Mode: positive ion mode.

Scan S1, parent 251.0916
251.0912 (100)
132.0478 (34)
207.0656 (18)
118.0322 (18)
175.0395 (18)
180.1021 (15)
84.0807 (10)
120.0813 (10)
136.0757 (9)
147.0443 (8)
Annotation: Low-mass fragments fit 120.0813 C8H10N+, 84.0807 C5H10N+. Possible markers: 120.0813 (phenylalanine immonium), 84.0807 (lysine or pipecolate immonium). tR 2.3 min.

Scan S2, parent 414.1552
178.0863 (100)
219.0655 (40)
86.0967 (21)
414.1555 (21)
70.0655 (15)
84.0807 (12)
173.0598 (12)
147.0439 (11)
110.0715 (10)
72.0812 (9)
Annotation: Low-mass fragments fit 86.0967 C5H12N+, 84.0807 C5H10N+, 70.0655 C4H8N+. Possible markers: 86.0967 (leucine or isoleucine immonium). tR 2.3 min.

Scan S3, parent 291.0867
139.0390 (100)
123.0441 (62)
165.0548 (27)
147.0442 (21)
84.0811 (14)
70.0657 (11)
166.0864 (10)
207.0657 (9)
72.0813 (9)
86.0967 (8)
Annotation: Low-mass fragments fit 139.0390 C7H7O3+, 123.0441 C7H7O2+, 84.0811 C5H10N+. tR 2.3 min.

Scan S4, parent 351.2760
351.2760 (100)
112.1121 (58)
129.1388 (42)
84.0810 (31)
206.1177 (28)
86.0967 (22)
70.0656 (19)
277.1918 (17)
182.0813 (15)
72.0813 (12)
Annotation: Ion C19H35N4O2+, likely [M+H]+ of C19H34N4O2; structure open. tR 2.4 min.
Chance of each structure for C19H34N4O2 [M+H]+: NCCCNCCCCNCCCNC(=O)CCc1ccc(O)cc1 (0.45) | NCCCNCCCCNCCCNC(=O)CCc1ccccc1O (0.06) | NCCCNCCCCNCCCNC(=O)CCc1cccc(O)c1 (0.05) | not listed (0.44)

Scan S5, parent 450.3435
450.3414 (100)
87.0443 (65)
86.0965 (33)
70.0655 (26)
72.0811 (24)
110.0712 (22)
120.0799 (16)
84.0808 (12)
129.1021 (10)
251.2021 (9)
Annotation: Low-mass fragments fit 87.0443 C4H7O2+, 86.0965 C5H12N+, 70.0655 C4H8N+. Possible markers: 86.0965 (leucine or isoleucine immonium), 70.0655 (proline immonium). Candidate ion formulas, none certain: C24H44N5O3+ 0.62; C23H48NO7+ 0.10. If right, neutral C24H43N5O3, [M+H]+. tR 2.4 min.

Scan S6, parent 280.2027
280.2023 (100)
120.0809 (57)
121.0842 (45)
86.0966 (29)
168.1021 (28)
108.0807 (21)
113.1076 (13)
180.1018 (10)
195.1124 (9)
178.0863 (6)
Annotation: Low-mass fragments fit 168.1021 C9H14NO2+, 120.0809 C8H10N+, 86.0966 C5H12N+. Possible markers: 120.0809 (phenylalanine immonium), 86.0966 (leucine or isoleucine immonium). Candidate ion formulas, none certain: C15H26N3O2+ 0.62. tR 2.5 min.

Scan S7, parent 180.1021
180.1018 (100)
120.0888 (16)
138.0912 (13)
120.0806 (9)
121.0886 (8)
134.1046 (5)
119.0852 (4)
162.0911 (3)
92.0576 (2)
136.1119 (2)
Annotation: Losses from the precursor: H2O to 162.0911, C2H2O to 138.0912, CO2 to 136.1119, C2H4O2 to 120.0806. Main product ions: 138.0912 C8H12NO+, 120.0806 C8H10N+. Ion C10H14NO2+, likely [M+H]+ of C10H13NO2; structure open. tR 2.6 min.

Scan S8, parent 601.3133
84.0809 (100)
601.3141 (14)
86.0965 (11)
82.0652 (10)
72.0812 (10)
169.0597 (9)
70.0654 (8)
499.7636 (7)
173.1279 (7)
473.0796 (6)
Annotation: Low-mass fragments fit 86.0965 C5H12N+, 84.0809 C5H10N+, 82.0652 C5H8N+. Possible markers: 84.0809 (lysine or pipecolate immonium). tR 2.6 min.

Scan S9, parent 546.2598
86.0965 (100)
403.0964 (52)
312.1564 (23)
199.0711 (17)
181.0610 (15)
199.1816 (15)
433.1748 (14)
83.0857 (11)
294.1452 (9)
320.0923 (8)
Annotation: Ion formula probably C23H40N5O8S+. This spectrum alone may not be enough to confirm it. tR 2.7 min.

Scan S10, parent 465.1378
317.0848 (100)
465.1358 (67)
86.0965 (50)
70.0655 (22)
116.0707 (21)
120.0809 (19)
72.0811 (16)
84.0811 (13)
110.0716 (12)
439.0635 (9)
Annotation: Low-mass fragments fit 116.0707 C5H10NO2+, 86.0965 C5H12N+, 70.0655 C4H8N+. Possible markers: 86.0965 (leucine or isoleucine immonium), 70.0655 (proline immonium). Candidate ion formulas, none certain: C21H22N4NaO7+ 0.13. tR 2.7 min.

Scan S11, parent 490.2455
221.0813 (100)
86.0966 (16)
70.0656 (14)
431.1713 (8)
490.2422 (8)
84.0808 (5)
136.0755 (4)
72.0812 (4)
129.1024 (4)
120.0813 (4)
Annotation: Low-mass fragments fit 86.0966 C5H12N+, 70.0656 C4H8N+. Possible markers: 86.0966 (leucine or isoleucine immonium). tR 2.7 min.

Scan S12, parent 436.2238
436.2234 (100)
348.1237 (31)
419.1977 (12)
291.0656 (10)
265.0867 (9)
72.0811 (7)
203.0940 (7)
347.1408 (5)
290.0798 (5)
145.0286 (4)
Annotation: Losses from the precursor: NH3 to 419.1977. Fragments: 419.1977 C25H27N2O4+, 348.1237 C21H18NO4+. Ion C25H30N3O4+, likely [M+H]+ of C25H29N3O4; structure open. tR 2.7 min.
Chance of each structure for C25H29N3O4 [M+H]+: Cadabicine, O=C1C=Cc2ccc(O)c(c2)Oc2ccc(cc2)C=CC(=O)NCCCNCCCCN1 (0.21) | O=C1C=Cc2ccc(cc2)Oc2cc(ccc2O)C=CC(=O)NCCCNCCCCN1 (in silico) (0.08) | not listed (0.71)

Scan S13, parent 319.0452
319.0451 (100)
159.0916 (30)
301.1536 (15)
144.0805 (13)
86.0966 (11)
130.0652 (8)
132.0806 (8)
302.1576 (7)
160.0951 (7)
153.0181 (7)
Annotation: Low-mass fragments fit 86.0966 C5H12N+. Possible markers: 86.0966 (leucine or isoleucine immonium). tR 2.8 min.

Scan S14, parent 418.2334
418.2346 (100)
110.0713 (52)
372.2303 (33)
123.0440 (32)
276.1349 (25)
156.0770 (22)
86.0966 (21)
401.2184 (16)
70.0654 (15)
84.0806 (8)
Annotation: Fragments: 276.1349 C14H18N3O3+, 156.0770 C6H10N3O2+, 123.0440 C7H7O2+, 110.0713 C5H8N3+. Ion C22H32N3O5+, likely [M+H]+ of C22H31N3O5; structure open. Class: Carboxylic acids and derivatives. tR 2.8 min.
Chance of each structure for C22H31N3O5 [M+H]+: O=C(CCCCCCCCCc1ccc(O)c(O)c1)NC(Cc1cnc[nH]1)C(=O)O (in silico) (0.07) | CCCCCCCC(Cc1ccc(O)c(O)c1)C(=O)NC(Cc1cnc[nH]1)C(=O)O (in silico) (0.04) | not listed (0.89)

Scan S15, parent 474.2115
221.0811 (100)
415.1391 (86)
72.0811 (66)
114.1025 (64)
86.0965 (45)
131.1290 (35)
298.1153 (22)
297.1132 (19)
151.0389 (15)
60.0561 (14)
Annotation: Losses from the precursor: C3H9N to 415.1391. Low-mass fragments fit 114.1025 C5H12N3+, 86.0965 C5H12N+, 72.0811 C4H10N+. Possible markers: 86.0965 (leucine or isoleucine immonium). tR 2.8 min.

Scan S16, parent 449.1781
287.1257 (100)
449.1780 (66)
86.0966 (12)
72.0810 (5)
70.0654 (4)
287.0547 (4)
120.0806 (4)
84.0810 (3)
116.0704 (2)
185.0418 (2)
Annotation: Losses from the precursor: C6H10O5 to 287.1257. Low-mass fragments fit 86.0966 C5H12N+. tR 2.8 min.

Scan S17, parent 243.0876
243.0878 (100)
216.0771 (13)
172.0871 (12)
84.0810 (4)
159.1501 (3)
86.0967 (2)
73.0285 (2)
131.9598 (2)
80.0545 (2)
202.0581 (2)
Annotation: Losses from the precursor: HCN to 216.0771. Fragment formulas: 216.0771 C11H10N3O2+, 172.0871 C10H10N3+, 73.0285 C3H5O2+. Likely lumichrome, Cc1cc2nc3[nH]c(=O)[nH]c(=O)c3nc2cc1C or a close isomer (C12H10N4O2, [M+H]+). Class: Pteridines and derivatives. tR 3.0 min.
Chance of each structure for C12H10N4O2 [M+H]+: lumichrome, Cc1cc2nc3[nH]c(=O)[nH]c(=O)c3nc2cc1C (0.34) | 9,10-dimethylbenzo[g]pteridine-2,4-dione, Cc1cccc2nc3c(=O)[nH]c(=O)nc-3n(C)c12 (0.05) | not listed (0.61)

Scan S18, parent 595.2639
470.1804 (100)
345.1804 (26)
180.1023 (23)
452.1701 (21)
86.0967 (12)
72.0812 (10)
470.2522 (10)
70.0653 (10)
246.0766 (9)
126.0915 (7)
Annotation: Low-mass fragments fit 86.0967 C5H12N+, 72.0812 C4H10N+, 70.0653 C4H8N+. tR 3.1 min.

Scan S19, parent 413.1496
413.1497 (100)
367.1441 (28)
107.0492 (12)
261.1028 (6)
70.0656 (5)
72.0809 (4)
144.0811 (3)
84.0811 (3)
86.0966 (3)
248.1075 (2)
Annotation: Losses from the precursor: CH2O2 to 367.1441. Ion C25H21N2O4+, likely [M+H]+ of C25H20N2O4; structure open. tR 3.3 min.

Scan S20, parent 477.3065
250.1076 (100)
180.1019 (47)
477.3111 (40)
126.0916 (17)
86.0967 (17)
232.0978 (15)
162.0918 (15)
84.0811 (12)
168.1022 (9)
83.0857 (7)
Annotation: Low-mass fragments fit 126.0916 C7H12NO+, 86.0967 C5H12N+, 84.0811 C5H10N+. Possible markers: 86.0967 (leucine or isoleucine immonium). Candidate ion formulas, none certain: C25H41N4O5+ 0.08. tR 3.5 min.

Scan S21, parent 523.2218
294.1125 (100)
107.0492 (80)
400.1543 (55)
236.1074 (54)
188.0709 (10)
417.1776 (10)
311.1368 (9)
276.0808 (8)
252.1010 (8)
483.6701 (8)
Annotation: Main product ions: 294.1125 C18H16NO3+, 107.0492 C7H7O+. Ion formula probably C32H31N2O5+. tR 3.5 min.

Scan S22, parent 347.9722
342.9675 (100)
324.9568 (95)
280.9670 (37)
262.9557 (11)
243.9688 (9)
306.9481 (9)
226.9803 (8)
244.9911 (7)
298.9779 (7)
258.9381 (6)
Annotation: Reads as inorganic or metal-containing ion. tR 3.6 min.

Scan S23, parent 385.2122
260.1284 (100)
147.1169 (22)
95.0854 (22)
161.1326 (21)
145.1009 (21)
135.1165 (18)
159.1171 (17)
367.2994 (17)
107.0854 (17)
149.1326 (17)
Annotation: Low-mass fragments fit 161.1326 C12H17+, 147.1169 C11H15+, 95.0854 C7H11+. Candidate ion formulas, none certain: C22H29N2O4+ 0.67. If right, neutral C22H28N2O4, [M+H]+. tR 3.6 min.

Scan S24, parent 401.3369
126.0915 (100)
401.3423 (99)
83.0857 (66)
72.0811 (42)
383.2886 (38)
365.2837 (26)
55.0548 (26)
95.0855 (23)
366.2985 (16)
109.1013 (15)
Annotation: Low-mass fragments fit 126.0915 C7H12NO+, 83.0857 C6H11+, 72.0811 C4H10N+. Candidate ion formulas, none certain: C22H45N2O4+ 0.43. tR 3.7 min.

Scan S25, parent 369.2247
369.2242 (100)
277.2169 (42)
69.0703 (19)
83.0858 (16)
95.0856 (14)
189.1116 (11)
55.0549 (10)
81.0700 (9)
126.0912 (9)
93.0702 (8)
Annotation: Low-mass fragments fit 95.0856 C7H11+, 83.0858 C6H11+, 69.0703 C5H9+. tR 3.8 min.

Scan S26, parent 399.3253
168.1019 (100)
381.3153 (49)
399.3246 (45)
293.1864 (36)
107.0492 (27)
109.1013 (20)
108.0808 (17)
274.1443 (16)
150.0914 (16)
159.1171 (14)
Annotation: Losses from the precursor: H2O to 381.3153. Ion formula probably C27H43O2+. This ion alone may not settle the call. tR 3.8 min.

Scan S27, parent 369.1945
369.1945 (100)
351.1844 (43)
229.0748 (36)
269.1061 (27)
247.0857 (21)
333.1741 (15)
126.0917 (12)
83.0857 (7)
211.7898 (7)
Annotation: Losses from the precursor: H2O to 351.1844, 2 H2O to 333.1741. Low-mass fragments fit 126.0917 C7H12NO+, 83.0857 C6H11+. Candidate ion formulas, none certain: C17H29N4O3S+ 0.40. tR 3.9 min.

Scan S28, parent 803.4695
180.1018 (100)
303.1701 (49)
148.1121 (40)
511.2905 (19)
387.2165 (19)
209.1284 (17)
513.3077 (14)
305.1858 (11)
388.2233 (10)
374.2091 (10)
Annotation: Low-mass fragments fit 148.1121 C10H14N+. tR 3.9 min.

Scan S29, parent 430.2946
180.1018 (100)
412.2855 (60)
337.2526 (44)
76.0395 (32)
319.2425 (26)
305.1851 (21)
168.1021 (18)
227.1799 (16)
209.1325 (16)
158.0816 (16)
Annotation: Losses from the precursor: H2O to 412.2855. Ion formula probably C26H40NO4+. A better scan would help confirm this. tR 3.9 min.

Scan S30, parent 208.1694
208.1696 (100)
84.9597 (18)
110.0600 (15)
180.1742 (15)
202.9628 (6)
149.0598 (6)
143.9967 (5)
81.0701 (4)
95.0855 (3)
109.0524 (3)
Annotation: Losses from the precursor: CO to 180.1742. Ion formula probably C13H22NO+. This ion alone may not settle the call. tR 4.0 min.

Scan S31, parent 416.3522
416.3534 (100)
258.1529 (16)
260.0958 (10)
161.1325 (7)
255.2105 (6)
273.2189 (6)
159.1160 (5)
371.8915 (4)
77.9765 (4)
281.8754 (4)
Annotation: Peaks explained: 255.2105 C19H27+, 161.1325 C12H17+, 159.1160 C12H15+. The ion is C27H46NO2+. tR 4.2 min.

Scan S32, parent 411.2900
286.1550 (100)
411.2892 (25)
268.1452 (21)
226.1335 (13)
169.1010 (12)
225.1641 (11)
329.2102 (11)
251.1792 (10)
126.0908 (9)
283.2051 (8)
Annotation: Ion formula probably C27H39O3+. A better scan would help confirm this. tR 4.2 min.

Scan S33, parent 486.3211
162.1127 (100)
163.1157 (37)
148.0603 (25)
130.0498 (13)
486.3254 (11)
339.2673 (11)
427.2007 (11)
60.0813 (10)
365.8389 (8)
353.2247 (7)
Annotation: [M+H-2H2O]+ of C29H47NO7; a weak lead is Glu-DCA, CC(CCC(=O)NC(CCC(=O)O)C(=O)O)C1CCC2C3CCC4CC(O)CCC4(C)C3CC(O)C12C or something close to it. Class: Steroids and steroid derivatives. A better scan would help confirm this. tR 4.3 min.
Chance of each structure for C29H47NO7 [M+H-2H2O]+: Glu-DCA, CC(CCC(=O)NC(CCC(=O)O)C(=O)O)C1CCC2C3CCC4CC(O)CCC4(C)C3CC(O)C12C (0.25) | Glutamate conjugated chenodeoxycholic acid, CC(CCC(=O)NC(CCC(=O)O)C(=O)O)C1CCC2C3C(O)CC4CC(O)CCC4(C)C3CCC12C (0.16) | not listed (0.59)

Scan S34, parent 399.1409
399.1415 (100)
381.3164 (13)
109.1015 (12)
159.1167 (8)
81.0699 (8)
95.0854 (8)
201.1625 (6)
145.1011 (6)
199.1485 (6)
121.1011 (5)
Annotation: Fragments: 199.1485 C15H19+, 159.1167 C12H15+, 145.1011 C11H13+, 109.1015 C8H13+, 95.0854 C7H11+, 81.0699 C6H9+. Ion formula probably C20H24NaO7+. tR 4.6 min.
Chance of each structure for C20H24O7 [M+Na]+: Tripdiolide, CC(C)C12OC1C1OC13C1(C)CC(O)C4=C(COC4=O)C1CC1OC13C2O (0.27) | not listed (0.73)

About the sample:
Source: Homo sapiens
MS platform: Q Exactive
Sample metadata: treatment: Rox diet; time: day 0 of diet; material: feces; clinical group: rheumatoid arthritis
Title: Pilot Data - Human Rheumatoid arthritis
Tags: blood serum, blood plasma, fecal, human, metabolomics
